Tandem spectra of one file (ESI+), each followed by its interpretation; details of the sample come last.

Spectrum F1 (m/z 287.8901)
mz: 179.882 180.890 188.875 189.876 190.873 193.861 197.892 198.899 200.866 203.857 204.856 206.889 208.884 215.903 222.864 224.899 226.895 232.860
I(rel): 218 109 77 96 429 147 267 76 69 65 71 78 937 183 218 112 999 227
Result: Likely inorganic or metal-containing ion. Eluted at 744 s.

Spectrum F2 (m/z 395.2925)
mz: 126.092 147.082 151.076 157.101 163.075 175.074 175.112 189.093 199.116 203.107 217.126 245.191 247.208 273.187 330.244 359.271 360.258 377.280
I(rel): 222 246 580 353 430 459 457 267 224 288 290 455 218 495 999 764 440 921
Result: C22H39N2O4+; most likely C22H38N2O4 as [M+H]+. No structure assigned. A better scan would help confirm this. Eluted at 287 s.
Assigned peaks: m/z 126.092 C7H12NO+; m/z 147.082 C10H11O+; m/z 151.076 C9H11O2+; m/z 157.101 C12H13+; m/z 175.112 C12H15O+; m/z 189.093 C12H13O2+; m/z 203.107 C13H15O2+; m/z 245.191 C17H25O+; m/z 247.208 C17H27O+; m/z 330.244 C21H32NO2+ loss of CH7NO2; m/z 359.271 C22H35N2O2+ loss of 2 H2O; m/z 360.258 C22H34NO3+ loss of H2O + NH3; m/z 377.280 C22H37N2O3+ loss of H2O

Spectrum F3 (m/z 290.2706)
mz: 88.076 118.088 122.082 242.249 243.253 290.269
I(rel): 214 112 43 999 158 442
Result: C16H36NO3+; most likely C16H35NO3 as [M+H]+. No structure assigned. Class: Organonitrogen compounds. Eluted at 322 s.
Ranked candidates for C16H35NO3 [M+H]+: 46% N,N-bis(2-hydroxyethyl)dodecan-1-amine oxide, CCCCCCCCCCCC[N+]([O-])(CCO)CCO; 54% none of these
Assigned peaks: m/z 88.076 C4H10NO+; m/z 118.088 C5H12NO2+; m/z 122.082 C4H12NO3+; m/z 242.249 C15H32NO+ loss of CH4O2; m/z 290.269 C16H36NO3+ precursor

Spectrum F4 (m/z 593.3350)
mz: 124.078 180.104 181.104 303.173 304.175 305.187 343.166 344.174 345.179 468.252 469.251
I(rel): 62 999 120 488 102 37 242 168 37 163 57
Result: [M+H]+ of C33H44N4O6; best candidate, uncertain: Urobilinogen, CCC1=C(C)C(Cc2[nH]c(Cc3[nH]c(CC4NC(=O)C(C)=C4CC)c(C)c3CCC(=O)O)c(CCC(=O)O)c2C)NC1=O. Class: Tetrapyrroles and derivatives. Eluted at 323 s.
Ranked candidates for C33H44N4O6 [M+H]+: 65% Urobilinogen, CCC1=C(C)C(Cc2[nH]c(Cc3[nH]c(CC4NC(=O)C(C)=C4CC)c(C)c3CCC(=O)O)c(CCC(=O)O)c2C)NC1=O; 6% CCC1=C(C)C(Cc2[nH]c(Cc3[nH]c(CC4NC(=O)C(CC)=C4C)c(C)c3CCC(=O)O)c(CCC(=O)O)c2C)NC1=O; 29% none of these
Assigned peaks: m/z 124.078 C7H10NO+; m/z 180.104 C10H14NO2+; m/z 303.173 C17H23N2O3+; m/z 344.174 C19H24N2O4+•; m/z 468.252 C26H34N3O5+

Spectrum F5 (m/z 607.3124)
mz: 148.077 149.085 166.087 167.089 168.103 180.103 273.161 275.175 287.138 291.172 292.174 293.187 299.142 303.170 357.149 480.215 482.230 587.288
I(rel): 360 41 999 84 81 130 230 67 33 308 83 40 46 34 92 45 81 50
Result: C33H43N4O7+; most likely C33H42N4O7 as [M+H]+. No structure assigned. Class: Tetrapyrroles and derivatives. Eluted at 285 s.
Assigned peaks: m/z 148.077 C9H10NO+; m/z 166.087 C9H12NO2+; m/z 168.103 C9H14NO2+; m/z 180.103 C10H14NO2+; m/z 273.161 C16H21N2O2+; m/z 275.175 C16H23N2O2+; m/z 291.172 C16H23N2O3+; m/z 299.142 C17H19N2O3+; m/z 480.215 C26H30N3O6+; m/z 482.230 C26H32N3O6+

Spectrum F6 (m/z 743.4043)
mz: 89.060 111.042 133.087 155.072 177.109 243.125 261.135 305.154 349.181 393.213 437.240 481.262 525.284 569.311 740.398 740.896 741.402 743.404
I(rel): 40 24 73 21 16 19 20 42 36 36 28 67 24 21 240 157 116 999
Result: Fragments with one fitting formula: 155.072 C8H11O3+, 89.060 C4H9O2+. Possible markers: 89.060 (polyethylene glycol unit). No formula scored well. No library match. Eluted at 240 s.

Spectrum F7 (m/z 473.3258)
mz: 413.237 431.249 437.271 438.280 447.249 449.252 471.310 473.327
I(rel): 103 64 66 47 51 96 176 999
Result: Best ion formula, uncertain: C27H46NaO5+. Eluted at 365 s.

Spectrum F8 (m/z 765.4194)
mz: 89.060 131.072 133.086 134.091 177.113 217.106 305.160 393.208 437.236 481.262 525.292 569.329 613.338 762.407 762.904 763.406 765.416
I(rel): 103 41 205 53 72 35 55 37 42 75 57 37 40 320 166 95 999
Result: Fragments with one fitting formula: 131.072 C6H11O3+, 89.060 C4H9O2+. Possible markers: 89.060 (polyethylene glycol unit). No formula scored well. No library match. Eluted at 243 s.

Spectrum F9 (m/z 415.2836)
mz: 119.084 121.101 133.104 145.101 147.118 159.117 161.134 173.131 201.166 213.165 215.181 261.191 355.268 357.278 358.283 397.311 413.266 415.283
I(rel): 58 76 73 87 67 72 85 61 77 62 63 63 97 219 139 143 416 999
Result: The ion is C24H40NaO4+. Eluted at 362 s.

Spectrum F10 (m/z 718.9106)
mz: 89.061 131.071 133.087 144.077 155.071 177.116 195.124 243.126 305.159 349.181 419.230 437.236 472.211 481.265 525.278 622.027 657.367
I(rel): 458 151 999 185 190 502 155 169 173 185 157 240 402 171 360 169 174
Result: Fragments with one fitting formula: 144.077 C5H10N3O2+, 89.061 C4H9O2+. Possible markers: 89.061 (polyethylene glycol unit). No formula scored well. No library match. Eluted at 239 s.

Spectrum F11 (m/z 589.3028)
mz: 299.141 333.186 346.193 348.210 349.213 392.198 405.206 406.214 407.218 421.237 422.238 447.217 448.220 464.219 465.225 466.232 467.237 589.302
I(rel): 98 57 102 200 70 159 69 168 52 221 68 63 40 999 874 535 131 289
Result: C33H41N4O6+; most likely C33H40N4O6 as [M+H]+. No structure assigned. Class: Tetrapyrroles and derivatives. Eluted at 278 s.
Ranked candidates for C33H40N4O6 [M+H]+: 13% CC=C1C(=CC2=NC(=Cc3[nH]c(CC4NC(=O)C(CC)=C4C)c(C)c3CCC(=O)O)C(CCC(=O)O)=C2C)NC(=O)C1C (in silico); 87% none of these
Assigned peaks: m/z 299.141 C17H19N2O3+; m/z 333.186 C23H25O2+; m/z 346.193 C22H24N3O+; m/z 348.210 C22H26N3O+; m/z 392.198 C23H26N3O3+; m/z 406.214 C24H28N3O3+; m/z 447.217 C28H31O5+; m/z 464.219 C26H30N3O5+; m/z 465.225 C26H31N3O5+•; m/z 589.302 C33H41N4O6+ precursor

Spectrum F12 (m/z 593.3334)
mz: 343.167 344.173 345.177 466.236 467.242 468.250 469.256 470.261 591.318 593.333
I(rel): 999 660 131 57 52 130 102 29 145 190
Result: C33H45N4O6+; most likely C33H44N4O6 as [M+H]+. No structure assigned. Class: Tetrapyrroles and derivatives. Eluted at 247 s.
Ranked candidates for C33H44N4O6 [M+H]+: 12% CCC1=C(C)C(=O)NC1CC1=NC(=Cc2[nH]c(CC3NC(=O)C(CC)C3C)c(C)c2CCC(=O)O)C(CCC(=O)O)=C1C (in silico); 4% CCC=C(C)C(Cc1[nH]c(C=C2N=C(CC3NC(=O)C(C)=C3CC)C(C)=C2CCC(=O)O)c(CCC(=O)O)c1C)NC=O; 84% none of these
Assigned peaks: m/z 343.167 C19H23N2O4+; m/z 466.236 C26H32N3O5+; m/z 468.250 C26H34N3O5+; m/z 593.333 C33H45N4O6+ precursor

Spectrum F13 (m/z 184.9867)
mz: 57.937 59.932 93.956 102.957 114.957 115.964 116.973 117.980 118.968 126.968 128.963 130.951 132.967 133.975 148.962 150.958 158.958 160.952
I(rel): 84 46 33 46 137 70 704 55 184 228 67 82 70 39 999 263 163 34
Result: Likely inorganic or metal-containing ion. Eluted at 733 s.

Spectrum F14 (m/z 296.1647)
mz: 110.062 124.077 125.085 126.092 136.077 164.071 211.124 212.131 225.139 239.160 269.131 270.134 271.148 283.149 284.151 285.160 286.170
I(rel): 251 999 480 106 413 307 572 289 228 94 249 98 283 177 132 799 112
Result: Fragments with one fitting formula: 136.077 C8H10NO+, 110.062 C6H8NO+. Possible markers: 136.077 (tyrosine immonium). No formula scored well. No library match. Eluted at 249 s.

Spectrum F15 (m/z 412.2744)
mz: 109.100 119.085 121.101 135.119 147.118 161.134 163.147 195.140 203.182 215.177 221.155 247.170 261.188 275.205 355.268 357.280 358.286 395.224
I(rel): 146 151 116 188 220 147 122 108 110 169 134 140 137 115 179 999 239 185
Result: Fragments with one fitting formula: 161.134 C12H17+, 147.118 C11H15+, 121.101 C9H13+. No formula scored well. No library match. Eluted at 361 s.

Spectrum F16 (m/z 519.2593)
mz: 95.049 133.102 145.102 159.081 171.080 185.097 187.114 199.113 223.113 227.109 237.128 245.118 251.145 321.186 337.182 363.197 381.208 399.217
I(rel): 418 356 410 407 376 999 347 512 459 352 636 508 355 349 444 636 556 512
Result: Best ion formula, uncertain: C28H39O9+. Eluted at 288 s.
Assigned peaks: m/z 95.049 C6H7O+; m/z 133.102 C10H13+; m/z 145.102 C11H13+; m/z 159.081 C11H11O+; m/z 185.097 C13H13O+; m/z 187.114 C13H15O+; m/z 199.113 C14H15O+; m/z 223.113 C16H15O+; m/z 227.109 C15H15O2+; m/z 237.128 C17H17O+; m/z 245.118 C15H17O3+; m/z 251.145 C18H19O+; m/z 321.186 C22H25O2+; m/z 337.182 C22H25O3+; m/z 381.208 C24H29O4+; m/z 399.217 C24H31O5+

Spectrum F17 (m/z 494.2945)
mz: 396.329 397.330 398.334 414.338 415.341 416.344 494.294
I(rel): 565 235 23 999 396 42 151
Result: C27H44NO5S+; most likely C27H43NO5S as [M+H]+. No structure assigned. Eluted at 252 s.
Assigned peaks: m/z 396.329 C27H42NO+ loss of H2O4S; m/z 414.338 C27H44NO2+ loss of SO3; m/z 494.294 C27H44NO5S+ precursor

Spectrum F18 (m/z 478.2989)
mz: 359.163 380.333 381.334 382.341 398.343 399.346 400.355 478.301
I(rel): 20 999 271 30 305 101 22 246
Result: Best ion formula, uncertain: C27H44NO4S+. Class: Steroids and steroid derivatives. Eluted at 265 s.
Assigned peaks: m/z 380.333 C27H42N+ loss of H2O4S; m/z 398.343 C27H44NO+ loss of SO3; m/z 478.301 C27H44NO4S+ precursor

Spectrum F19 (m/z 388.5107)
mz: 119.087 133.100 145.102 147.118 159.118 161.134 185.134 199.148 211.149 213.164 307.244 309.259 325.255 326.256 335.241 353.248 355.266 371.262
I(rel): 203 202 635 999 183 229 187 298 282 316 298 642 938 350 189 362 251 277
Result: Fragments with one fitting formula: 161.134 C12H17+, 159.118 C12H15+, 147.118 C11H15+, 145.102 C11H13+, 119.087 C9H11+. No formula scored well. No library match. Eluted at 343 s.

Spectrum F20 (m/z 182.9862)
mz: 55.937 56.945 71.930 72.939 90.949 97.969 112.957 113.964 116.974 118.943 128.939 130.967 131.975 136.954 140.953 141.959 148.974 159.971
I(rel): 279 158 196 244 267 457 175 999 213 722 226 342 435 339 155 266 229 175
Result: Likely inorganic or metal-containing ion. Eluted at 746 s.

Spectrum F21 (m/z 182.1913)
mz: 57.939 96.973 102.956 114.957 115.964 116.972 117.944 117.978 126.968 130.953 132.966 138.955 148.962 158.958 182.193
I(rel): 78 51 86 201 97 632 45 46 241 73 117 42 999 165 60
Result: Likely inorganic or metal-containing ion. Eluted at 732 s.

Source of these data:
Source: Homo sapiens
Acquired on: impact
Clinical group: ulcerative colitis
Material: feces
Treatment: surgery (ileocolonic resection or colectomy)
Dataset: SEED Grants - IBD Fecal
Repository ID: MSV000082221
